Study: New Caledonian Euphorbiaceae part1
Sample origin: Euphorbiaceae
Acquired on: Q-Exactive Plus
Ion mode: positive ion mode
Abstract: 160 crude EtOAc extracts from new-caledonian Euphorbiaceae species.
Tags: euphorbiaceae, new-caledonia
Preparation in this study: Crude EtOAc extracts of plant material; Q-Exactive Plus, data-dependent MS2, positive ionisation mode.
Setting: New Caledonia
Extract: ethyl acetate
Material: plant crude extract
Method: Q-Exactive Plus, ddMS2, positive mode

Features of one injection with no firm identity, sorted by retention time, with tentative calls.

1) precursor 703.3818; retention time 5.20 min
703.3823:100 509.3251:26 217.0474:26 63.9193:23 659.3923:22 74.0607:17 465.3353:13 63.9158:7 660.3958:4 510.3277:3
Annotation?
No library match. No formula scored well. Low-mass fragments fit 74.0607 C3H8NO+.

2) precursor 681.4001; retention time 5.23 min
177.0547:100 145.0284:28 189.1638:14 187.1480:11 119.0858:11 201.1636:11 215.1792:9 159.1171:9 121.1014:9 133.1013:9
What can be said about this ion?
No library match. No formula scored well. Low-mass fragments fit 119.0858 C9H11+.

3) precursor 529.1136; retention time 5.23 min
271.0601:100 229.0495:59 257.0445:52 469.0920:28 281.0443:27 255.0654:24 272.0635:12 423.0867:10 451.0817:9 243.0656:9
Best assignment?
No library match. No formula scored well.

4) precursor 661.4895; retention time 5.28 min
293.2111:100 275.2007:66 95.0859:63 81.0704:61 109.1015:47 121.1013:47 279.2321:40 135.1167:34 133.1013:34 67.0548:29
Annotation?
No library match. No formula scored well. Low-mass fragments fit 109.1015 C8H13+, 95.0859 C7H11+, 81.0704 C6H9+, 67.0548 C5H7+.

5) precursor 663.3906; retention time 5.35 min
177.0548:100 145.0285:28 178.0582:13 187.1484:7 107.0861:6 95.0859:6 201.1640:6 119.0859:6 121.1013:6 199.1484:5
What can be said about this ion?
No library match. No formula scored well. Low-mass fragments fit 119.0859 C9H11+, 107.0861 C8H11+, 95.0859 C7H11+.

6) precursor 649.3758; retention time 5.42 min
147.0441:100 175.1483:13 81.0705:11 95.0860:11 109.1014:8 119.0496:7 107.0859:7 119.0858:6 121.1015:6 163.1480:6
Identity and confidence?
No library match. No formula scored well. Low-mass fragments fit 163.1480 C12H19+, 119.0858 C9H11+, 109.1014 C8H13+, 107.0859 C8H11+, 95.0860 C7H11+, 81.0705 C6H9+.

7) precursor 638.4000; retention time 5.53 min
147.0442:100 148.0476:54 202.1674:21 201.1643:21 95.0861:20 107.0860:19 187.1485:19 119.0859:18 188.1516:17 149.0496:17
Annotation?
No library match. No formula scored well. Low-mass fragments fit 119.0859 C9H11+, 107.0860 C8H11+, 95.0861 C7H11+.

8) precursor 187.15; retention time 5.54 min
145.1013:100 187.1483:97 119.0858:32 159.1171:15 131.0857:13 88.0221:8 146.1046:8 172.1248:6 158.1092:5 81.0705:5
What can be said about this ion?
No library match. No formula scored well. Low-mass fragments fit 131.0857 C10H11+, 119.0858 C9H11+.
